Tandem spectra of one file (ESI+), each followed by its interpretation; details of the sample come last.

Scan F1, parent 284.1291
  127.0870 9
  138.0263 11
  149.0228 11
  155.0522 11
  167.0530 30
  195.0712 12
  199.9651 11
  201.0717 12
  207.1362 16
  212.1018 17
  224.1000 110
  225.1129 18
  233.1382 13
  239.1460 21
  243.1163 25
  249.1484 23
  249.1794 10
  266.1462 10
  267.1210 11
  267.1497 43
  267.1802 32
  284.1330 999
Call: By mass alone: 127.0870 C6H11N2O+. Formula: undetermined. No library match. RT 0.5 min.

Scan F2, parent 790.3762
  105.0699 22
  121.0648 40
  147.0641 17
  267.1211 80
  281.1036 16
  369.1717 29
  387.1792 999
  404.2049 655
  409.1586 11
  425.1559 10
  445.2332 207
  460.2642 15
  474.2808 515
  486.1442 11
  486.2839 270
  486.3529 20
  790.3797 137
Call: Ion formula probably C44H56NO12+. This ion alone may not settle the call. Confidence 0.55. RT 0.5 min.
Peak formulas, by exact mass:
121.0648: C8H9O+
267.1211: C14H19O5+
387.1792: C22H27O6+
404.2049: C22H30NO6+
486.2839: C28H40NO6+
790.3797: C44H56NO12+ (precursor)

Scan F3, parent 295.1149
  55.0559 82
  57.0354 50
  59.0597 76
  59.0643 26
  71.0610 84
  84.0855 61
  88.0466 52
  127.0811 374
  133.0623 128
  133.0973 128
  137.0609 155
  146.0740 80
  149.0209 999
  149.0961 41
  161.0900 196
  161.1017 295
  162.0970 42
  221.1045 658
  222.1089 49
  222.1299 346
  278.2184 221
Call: Precursor loses C6H10O5 to 133.0623. By mass alone: 71.0610 C3H7N2+, 59.0597 C2H7N2+. Formula: undetermined. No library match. RT 0.6 min.

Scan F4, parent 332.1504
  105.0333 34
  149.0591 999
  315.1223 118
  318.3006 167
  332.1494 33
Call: [M+NH4]+ of C18H18O5, probably Diethylene glycol dibenzoate, O=C(OCCOCCOC(=O)c1ccccc1)c1ccccc1. Class: Benzene and substituted derivatives. Confidence 0.86. RT 0.7 min.
Peak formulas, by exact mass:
149.0591: C9H9O2+
315.1223: C18H19O5+ (loss of NH3)
332.1494: C18H22NO5+ (precursor)
Possible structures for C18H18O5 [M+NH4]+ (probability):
Diethylene glycol dibenzoate, O=C(OCCOCCOC(=O)c1ccccc1)c1ccccc1 (0.86)
something else (0.14)

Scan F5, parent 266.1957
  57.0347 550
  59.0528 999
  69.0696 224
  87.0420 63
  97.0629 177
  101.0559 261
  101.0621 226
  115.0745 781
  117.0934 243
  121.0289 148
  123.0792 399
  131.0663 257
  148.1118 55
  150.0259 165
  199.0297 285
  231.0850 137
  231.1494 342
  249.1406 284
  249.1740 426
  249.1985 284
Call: Formula: undetermined. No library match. RT 0.8 min.

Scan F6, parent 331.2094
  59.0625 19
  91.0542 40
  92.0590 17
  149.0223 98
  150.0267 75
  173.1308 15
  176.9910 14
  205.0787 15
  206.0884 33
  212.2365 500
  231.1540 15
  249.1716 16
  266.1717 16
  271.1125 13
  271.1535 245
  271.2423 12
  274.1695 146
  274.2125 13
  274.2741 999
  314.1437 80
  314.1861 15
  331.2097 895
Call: Ion formula probably C15H32NaO6+. This ion alone may not settle the call. RT 0.8 min.

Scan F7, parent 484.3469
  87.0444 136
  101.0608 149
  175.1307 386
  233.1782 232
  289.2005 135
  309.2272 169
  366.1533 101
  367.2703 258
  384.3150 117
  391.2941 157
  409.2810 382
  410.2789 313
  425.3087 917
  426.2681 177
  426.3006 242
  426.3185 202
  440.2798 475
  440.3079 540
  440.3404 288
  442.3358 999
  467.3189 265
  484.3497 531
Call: Precursor loses NH3 to 467.3189, C2H2O to 442.3358. By mass alone: 87.0444 C4H7O2+. Formula: undetermined. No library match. RT 0.9 min.

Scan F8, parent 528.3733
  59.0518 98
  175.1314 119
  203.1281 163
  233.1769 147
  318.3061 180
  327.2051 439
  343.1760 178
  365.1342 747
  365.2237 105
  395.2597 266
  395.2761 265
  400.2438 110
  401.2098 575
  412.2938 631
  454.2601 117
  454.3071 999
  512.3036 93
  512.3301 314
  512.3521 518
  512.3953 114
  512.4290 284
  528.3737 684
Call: Ion formula probably C25H54NO10+. This spectrum alone may not be enough to confirm it. Much of the strong signal is not assigned to this ion. RT 1.0 min.

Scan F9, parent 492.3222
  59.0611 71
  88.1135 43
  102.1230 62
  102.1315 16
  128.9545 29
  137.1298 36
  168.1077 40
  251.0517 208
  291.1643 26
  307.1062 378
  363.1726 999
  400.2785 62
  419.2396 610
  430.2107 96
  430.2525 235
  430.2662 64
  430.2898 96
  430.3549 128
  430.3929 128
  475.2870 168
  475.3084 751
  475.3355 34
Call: Ion formula probably C30H42N3O3+. RT 1.0 min.

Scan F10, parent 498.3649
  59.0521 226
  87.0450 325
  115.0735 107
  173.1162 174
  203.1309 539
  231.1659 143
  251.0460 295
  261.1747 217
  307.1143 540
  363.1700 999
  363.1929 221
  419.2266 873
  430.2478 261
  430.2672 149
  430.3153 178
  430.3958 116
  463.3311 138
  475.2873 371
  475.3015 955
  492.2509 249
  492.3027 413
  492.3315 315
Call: Ion formula probably C24H52NO9+. This spectrum alone may not be enough to confirm it. RT 1.0 min.

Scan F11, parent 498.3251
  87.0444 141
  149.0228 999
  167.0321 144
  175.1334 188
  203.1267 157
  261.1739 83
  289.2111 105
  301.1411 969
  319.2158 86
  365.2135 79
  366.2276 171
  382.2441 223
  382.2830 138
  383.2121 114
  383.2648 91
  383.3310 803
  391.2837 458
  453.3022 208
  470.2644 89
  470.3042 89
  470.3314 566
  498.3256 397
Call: Precursor loses CH3NO to 453.3022. By mass alone: 87.0444 C4H7O2+. Formula: undetermined. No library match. RT 1.3 min.

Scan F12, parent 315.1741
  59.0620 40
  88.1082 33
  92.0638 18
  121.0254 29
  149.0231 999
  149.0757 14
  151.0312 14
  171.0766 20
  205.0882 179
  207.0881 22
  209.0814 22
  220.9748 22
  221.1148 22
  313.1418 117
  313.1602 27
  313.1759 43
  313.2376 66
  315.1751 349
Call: Tentative formulas, best first: C15H27N2O3S+ 0.13. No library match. RT 1.3 min.

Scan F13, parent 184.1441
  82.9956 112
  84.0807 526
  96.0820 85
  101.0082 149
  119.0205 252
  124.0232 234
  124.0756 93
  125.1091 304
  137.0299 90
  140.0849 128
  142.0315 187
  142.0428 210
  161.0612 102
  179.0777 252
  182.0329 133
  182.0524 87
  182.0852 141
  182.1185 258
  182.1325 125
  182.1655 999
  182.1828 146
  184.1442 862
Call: Ion formula probably C9H18N3O+. This spectrum alone may not be enough to confirm it. Much of the strong signal is not assigned to this ion. RT 1.3 min.

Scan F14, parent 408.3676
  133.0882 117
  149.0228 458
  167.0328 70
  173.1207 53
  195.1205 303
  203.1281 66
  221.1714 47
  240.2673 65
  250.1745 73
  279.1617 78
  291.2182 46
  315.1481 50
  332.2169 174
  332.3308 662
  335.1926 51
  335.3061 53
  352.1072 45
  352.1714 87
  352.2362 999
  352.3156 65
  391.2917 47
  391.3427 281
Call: Ion formula probably C22H50NO5+. This spectrum alone may not be enough to confirm it. RT 1.4 min.

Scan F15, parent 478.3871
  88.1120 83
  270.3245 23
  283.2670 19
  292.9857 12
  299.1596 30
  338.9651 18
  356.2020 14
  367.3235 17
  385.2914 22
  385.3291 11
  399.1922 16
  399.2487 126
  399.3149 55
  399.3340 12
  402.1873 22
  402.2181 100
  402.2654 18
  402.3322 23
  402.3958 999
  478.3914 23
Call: By mass alone: 88.1120 C5H14N+. Tentative formulas, best first: C29H52NO4+ 0.20. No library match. RT 1.4 min.

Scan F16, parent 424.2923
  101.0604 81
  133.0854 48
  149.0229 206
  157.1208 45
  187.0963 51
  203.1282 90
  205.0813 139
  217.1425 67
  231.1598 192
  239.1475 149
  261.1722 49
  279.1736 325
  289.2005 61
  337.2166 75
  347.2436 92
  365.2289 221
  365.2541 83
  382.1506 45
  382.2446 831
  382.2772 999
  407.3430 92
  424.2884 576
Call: Precursor loses C3H6 to 382.2446. By mass alone: 101.0604 C5H9O2+. Tentative formulas, best first: C20H42NO8+ 0.08. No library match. RT 1.4 min.

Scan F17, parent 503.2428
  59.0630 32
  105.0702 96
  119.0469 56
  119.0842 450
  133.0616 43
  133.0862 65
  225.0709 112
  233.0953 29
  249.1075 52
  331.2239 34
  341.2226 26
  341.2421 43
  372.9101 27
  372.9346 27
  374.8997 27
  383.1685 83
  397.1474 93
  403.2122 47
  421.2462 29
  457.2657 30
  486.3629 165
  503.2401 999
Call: By mass alone: 133.0862 C6H13O3+, 105.0702 C8H9+. Formula: undetermined. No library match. RT 1.6 min.

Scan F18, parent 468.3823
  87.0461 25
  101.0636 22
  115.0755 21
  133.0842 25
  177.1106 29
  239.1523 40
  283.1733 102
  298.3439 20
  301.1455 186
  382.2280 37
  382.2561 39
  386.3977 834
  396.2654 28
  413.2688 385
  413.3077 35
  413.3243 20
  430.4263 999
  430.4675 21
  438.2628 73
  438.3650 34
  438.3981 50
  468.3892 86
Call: Ion formula probably C26H55KNO3+. This ion alone may not settle the call. Much of the strong signal is not assigned to this ion. RT 2.1 min.

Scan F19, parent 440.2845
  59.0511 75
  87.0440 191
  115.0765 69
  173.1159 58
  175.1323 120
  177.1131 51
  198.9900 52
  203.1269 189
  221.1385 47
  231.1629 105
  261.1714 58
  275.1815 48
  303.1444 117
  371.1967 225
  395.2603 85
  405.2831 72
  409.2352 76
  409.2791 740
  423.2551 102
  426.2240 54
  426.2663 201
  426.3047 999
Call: Precursor loses NH3 to 423.2551. By mass alone: 87.0440 C4H7O2+. Formula: undetermined. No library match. RT 2.1 min.

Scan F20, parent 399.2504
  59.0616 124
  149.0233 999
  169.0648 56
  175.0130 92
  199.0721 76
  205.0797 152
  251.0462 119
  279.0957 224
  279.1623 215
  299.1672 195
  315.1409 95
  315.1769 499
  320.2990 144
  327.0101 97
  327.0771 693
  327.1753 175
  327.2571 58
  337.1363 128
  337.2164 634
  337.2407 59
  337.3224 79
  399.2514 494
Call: Ion formula probably C23H36NaO4+. Much of the strong signal is not assigned to this ion. RT 2.2 min.

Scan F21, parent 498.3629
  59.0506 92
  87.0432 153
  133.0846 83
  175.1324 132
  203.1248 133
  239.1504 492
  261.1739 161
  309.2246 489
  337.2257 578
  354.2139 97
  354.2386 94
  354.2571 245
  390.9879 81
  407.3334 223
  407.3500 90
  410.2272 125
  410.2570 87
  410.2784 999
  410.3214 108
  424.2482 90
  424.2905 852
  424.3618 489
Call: Ion formula probably C24H52NO9+. This spectrum alone may not be enough to confirm it. RT 2.2 min.

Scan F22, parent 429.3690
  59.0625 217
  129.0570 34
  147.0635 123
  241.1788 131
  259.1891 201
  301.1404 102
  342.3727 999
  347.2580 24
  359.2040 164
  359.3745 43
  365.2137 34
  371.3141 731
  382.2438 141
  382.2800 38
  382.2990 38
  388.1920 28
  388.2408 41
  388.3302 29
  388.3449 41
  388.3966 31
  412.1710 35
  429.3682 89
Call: Tentative formulas, best first: C24H49N2O4+ 0.42. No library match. RT 2.3 min.

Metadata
Organism or sample type: Mus musculus
Material: lipid standards
Run type: standard
Method: QTOF positive mode
Dataset: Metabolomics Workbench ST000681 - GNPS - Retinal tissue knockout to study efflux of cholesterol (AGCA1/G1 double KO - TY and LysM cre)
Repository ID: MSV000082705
